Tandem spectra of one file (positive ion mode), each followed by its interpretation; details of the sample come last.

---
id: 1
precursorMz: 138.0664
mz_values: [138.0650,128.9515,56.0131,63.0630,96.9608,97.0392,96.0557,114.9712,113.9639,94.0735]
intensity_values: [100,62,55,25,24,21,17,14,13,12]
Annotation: Ion formula probably C6H8N3O+. This spectrum alone may not be enough to confirm it.

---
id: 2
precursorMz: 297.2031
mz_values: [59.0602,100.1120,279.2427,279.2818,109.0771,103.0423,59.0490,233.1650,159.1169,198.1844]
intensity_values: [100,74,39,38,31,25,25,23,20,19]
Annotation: Low-mass fragments fit 100.1120 C6H14N+, 59.0602 C2H7N2+, 59.0490 C3H7O+.

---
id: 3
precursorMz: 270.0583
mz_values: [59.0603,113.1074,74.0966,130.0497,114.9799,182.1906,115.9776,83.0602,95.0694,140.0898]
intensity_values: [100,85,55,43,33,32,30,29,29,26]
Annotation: Low-mass fragments fit 130.0497 C5H8NO3+, 83.0602 C4H7N2+, 59.0603 C2H7N2+.
